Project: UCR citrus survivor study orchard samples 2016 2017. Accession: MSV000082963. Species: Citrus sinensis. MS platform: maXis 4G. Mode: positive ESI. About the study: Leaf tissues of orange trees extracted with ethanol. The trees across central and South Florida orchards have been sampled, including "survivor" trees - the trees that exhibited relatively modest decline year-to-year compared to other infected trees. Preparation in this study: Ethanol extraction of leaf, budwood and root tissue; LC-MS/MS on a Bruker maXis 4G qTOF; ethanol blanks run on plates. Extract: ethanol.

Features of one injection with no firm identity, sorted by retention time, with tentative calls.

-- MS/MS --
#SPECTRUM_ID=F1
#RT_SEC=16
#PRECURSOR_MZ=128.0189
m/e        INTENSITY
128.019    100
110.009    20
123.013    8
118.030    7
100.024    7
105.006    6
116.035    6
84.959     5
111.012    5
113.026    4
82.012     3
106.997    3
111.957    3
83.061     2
Losses from the precursor: H2O to 110.009, CO to 100.024, CH2O2 to 82.012.

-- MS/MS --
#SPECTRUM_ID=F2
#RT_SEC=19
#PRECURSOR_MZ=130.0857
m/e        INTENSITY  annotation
130.086    100        precursor
84.080     20         C5H10N+ loss of CH2O2
85.066     1          C5H9O+ loss of CH3NO
103.055    1
111.005    1
86.097     1
C6H12NO2+; most likely C6H11NO2 as [M+H]+. No structure assigned.

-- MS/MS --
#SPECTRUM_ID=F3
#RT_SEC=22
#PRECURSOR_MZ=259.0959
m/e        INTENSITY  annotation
259.096    100        precursor
229.049    26         C13H9O4+ loss of C2H6
205.049    10         C11H9O4+ loss of C4H6
227.072    9
217.047    9
189.054    7          C11H9O3+ loss of C4H6O
201.054    6          C12H9O3+ loss of C3H6O
203.035    4          C11H7O4+ loss of C4H8
243.068    3
202.028    3
243.103    3
171.084    3
244.074    2
230.056    2
161.060    2          C10H9O2+ loss of C5H6O2
177.053    2          C10H9O3+ loss of C5H6O
226.059    2
216.073    2
203.064    2
145.060    2
228.074    2
231.059    2
199.075    2          C13H11O2+ loss of C2H4O2
217.086    1          C13H13O3+ loss of C2H2O
234.956    1
247.075    1
218.054    1
213.053    1          C13H9O3+ loss of C2H6O
183.048    1
202.050    1
232.928    1
239.993    1
242.006    1
115.964    1
174.063    1
146.015    1
C15H15O4+; most likely C15H14O4 as [M+H]+. No structure assigned.
Possible structures for C15H14O4 [M+H]+ (probability): Xanthoxyletin, COc1c2c(cc3oc(=O)ccc13)OC(C)(C)C=C2, p=24%; 5-Methoxyseselin, COc1cc2c(c3oc(=O)ccc13)C=CC(C)(C)O2, p=7%; other, p=69%

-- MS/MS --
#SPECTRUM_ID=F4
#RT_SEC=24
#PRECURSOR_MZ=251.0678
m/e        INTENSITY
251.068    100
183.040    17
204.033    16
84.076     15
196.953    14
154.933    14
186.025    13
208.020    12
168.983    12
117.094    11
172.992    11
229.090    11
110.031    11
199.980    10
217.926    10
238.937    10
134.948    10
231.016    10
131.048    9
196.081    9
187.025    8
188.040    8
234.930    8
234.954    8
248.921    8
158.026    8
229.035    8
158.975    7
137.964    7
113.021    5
The ion is C14H12NaO3+. Another ion of the same compound would help confirm this. Some main peaks are unassigned, so the spectrum may be mixed.

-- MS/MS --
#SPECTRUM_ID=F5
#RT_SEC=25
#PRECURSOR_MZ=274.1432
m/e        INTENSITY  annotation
229.084    100        C14H13O3+ loss of C2H7N
230.089    17
234.948    17
262.058    16
259.100    14
185.058    11
197.981    8
227.965    8
247.099    8
175.038    7          C10H7O3+ loss of C6H13N
178.037    7
249.951    7
178.946    7
219.013    6
194.929    6
176.042    6
176.895    6
214.087    6          C13H12NO2+ loss of C3H8O
232.964    6
260.986    6
187.039    6          C11H7O3+ loss of C5H13N
248.999    6
132.964    5
203.098    5
251.007    5
257.968    5
274.144    5          precursor
87.043     5          C4H7O2+ loss of C12H13NO
259.046    5
180.943    5
193.921    5
201.029    5
254.250    5
235.948    4
260.060    4
116.068    4
Tentative composition C16H20NO3+.

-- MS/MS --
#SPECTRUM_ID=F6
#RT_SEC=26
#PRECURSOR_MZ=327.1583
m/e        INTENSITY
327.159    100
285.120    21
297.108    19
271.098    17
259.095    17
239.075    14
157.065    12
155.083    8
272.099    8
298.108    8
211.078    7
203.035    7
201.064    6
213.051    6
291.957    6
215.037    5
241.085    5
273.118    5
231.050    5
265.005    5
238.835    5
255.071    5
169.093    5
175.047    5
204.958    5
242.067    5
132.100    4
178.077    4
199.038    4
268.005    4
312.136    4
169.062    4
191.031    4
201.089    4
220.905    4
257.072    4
Tentative composition C20H23O4+.

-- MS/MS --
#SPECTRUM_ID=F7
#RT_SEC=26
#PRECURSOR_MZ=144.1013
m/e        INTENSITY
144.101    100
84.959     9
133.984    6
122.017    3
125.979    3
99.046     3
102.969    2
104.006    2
The ion is C7H14NO2+. A better scan would help confirm this.

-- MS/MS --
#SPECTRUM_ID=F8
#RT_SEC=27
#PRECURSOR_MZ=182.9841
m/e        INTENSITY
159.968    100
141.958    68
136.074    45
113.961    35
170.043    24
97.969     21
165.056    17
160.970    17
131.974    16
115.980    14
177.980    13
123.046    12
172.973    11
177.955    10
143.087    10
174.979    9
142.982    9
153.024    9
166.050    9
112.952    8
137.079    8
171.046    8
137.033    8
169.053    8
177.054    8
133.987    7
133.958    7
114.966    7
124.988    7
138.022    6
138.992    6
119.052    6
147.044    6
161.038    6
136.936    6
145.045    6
Likely inorganic or metal-containing ion.

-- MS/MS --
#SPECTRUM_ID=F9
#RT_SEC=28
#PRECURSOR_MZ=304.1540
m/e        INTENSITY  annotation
259.098    100        C15H15O4+ loss of C2H7N
229.047    18
213.039    13
260.083    9
248.991    9
126.988    9
189.053    8          C11H9O3+ loss of C6H13NO
217.044    8
243.042    8
130.053    8
287.241    8
290.078    8
104.945    7
281.002    7
162.020    7
211.049    7
82.999     6
151.040    6
155.056    6
215.034    6
142.973    6
168.038    6
187.033    6
242.129    6
246.995    6
284.932    6
131.046    5
227.072    5
230.053    5
300.932    5
203.025    5
221.028    5
239.994    5
259.045    5
261.096    5
295.033    5
Tentative composition C17H22NO4+.

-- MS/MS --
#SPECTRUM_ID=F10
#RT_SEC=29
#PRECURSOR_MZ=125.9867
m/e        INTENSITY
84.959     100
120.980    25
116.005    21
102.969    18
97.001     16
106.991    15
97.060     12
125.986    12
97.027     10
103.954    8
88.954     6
Likely inorganic or metal-containing ion.

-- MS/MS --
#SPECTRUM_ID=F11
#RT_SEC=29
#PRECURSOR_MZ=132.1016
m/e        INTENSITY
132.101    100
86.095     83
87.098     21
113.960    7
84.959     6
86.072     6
The ion is C6H14NO2+. A better scan would help confirm this.

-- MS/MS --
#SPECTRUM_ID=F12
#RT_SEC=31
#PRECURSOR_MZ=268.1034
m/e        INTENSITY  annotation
136.061    100        C5H6N5+ loss of C5H8O4
268.102    36         precursor
85.028     18         C4H5O2+ loss of C6H9N5O2
163.059    15
145.048    14
97.027     9
137.071    9          C7H9N2O+ loss of C3H5N3O3
185.982    8
127.035    7
229.078    7
175.003    6
175.038    6
230.104    6
137.048    5
135.112    5
232.960    5
136.027    4
86.033     4
96.991     4          C4HO3+ loss of C6H13N5O
144.894    4
170.961    4
172.971    4
177.167    4
216.973    4
251.067    4
263.060    4
194.988    4
182.946    4
244.964    3
163.029    3
230.085    3
262.021    3
200.916    2
160.970    2
Tentative composition C10H14N5O4+. Class: Purine nucleosides.
Possible structures for C10H13N5O4 [M+H]+ (probability): Adenosine, Nc1ncnc2c1ncn2C1OC(CO)C(O)C1O, p=10%; 2-(hydroxymethyl)-5-(2-imino-1H-purin-9-yl)oxolane-3,4-diol, N=c1nc2c(c[nH]1)ncn2C1OC(CO)C(O)C1O, p=4%; other, p=86%

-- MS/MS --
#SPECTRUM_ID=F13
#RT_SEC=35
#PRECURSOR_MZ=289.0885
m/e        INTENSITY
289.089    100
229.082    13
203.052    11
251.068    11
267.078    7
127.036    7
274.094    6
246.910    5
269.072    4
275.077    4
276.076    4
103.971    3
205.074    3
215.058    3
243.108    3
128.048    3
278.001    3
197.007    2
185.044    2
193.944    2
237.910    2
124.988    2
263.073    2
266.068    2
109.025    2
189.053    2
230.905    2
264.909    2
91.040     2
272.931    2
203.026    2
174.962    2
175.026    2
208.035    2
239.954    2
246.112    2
The ion is C10H18NaO8+. A better scan would help confirm this.

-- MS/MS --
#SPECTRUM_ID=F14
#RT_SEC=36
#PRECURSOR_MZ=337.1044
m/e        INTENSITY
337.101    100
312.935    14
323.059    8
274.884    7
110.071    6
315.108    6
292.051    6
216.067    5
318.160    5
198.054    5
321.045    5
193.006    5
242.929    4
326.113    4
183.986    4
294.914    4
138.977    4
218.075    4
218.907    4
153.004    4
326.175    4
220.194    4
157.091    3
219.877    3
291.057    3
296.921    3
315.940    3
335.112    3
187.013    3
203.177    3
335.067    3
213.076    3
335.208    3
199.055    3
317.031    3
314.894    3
Tentative composition C18H18NaO5+. Another ion of the same compound would help confirm this.

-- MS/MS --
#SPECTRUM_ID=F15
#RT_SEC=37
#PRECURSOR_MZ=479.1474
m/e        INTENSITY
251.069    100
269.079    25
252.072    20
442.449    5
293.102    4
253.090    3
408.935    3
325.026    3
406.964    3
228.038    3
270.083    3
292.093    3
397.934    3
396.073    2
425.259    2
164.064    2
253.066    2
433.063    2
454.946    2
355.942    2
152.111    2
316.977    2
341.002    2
The ion is C28H24NaO6+. A better scan would help confirm this.

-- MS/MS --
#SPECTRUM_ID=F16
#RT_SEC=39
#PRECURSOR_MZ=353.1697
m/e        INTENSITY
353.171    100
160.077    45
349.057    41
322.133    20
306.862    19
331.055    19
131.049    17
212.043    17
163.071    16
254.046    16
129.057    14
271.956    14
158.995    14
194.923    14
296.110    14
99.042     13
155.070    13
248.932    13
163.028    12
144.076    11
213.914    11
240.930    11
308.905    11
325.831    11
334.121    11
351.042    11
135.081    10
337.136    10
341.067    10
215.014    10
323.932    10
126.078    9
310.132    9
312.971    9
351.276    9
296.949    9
The ion is C17H25N2O6+. A better scan would help confirm this. Some main peaks are unassigned, so the spectrum may be mixed.
